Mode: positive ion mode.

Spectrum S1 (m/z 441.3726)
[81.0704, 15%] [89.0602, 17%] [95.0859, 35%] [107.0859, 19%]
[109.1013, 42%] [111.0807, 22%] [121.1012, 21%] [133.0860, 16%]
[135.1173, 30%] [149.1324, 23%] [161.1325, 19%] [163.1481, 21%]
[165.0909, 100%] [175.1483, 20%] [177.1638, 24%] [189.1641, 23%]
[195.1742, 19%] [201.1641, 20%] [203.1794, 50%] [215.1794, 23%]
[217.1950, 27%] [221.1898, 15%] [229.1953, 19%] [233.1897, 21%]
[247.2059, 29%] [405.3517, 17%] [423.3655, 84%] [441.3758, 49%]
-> Low-mass fragments fit 163.1481 C12H19+, 161.1325 C12H17+, 149.1324 C11H17+, 135.1173 C10H15+, 121.1012 C9H13+, 111.0807 C7H11O+, 109.1013 C8H13+, 107.0859 C8H11+, 95.0859 C7H11+, 89.0602 C4H9O2+, 81.0704 C6H9+. Retention time: 7.5 min.

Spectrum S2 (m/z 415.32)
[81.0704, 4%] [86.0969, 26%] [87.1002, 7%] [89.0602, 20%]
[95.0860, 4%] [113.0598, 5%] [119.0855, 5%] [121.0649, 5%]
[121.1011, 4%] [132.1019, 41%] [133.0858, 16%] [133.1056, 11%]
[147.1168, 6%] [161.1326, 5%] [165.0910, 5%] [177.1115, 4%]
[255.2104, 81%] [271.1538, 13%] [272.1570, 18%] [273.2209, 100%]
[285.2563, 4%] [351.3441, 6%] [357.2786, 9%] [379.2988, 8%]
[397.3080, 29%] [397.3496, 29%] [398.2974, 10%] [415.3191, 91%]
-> Low-mass fragments fit 161.1326 C12H17+, 147.1168 C11H15+, 119.0855 C9H11+, 89.0602 C4H9O2+, 86.0969 C5H12N+. Retention time: 7.3 min.

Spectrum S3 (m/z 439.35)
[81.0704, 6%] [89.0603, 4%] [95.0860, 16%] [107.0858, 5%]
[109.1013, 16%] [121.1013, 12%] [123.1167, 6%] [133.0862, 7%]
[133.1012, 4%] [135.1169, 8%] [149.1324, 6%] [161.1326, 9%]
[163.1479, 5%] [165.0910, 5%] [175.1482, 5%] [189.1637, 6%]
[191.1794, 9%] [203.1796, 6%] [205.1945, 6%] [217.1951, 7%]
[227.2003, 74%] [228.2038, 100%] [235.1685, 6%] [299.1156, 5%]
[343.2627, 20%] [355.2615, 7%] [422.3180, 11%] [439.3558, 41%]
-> Low-mass fragments fit 161.1326 C12H17+, 149.1324 C11H17+, 135.1169 C10H15+, 133.0862 C6H13O3+, 123.1167 C9H15+, 121.1013 C9H13+, 109.1013 C8H13+, 95.0860 C7H11+, 81.0704 C6H9+. Retention time: 7.3 min.

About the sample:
Organism or sample type: Homo sapiens
Instrument: Q Exactive
Study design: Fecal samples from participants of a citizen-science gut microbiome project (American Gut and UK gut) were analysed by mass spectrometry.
Material: feces
Method: Q Exactive
Study: AMG SeedGrant
Keywords: fecal, American gut, uk gut
Accession: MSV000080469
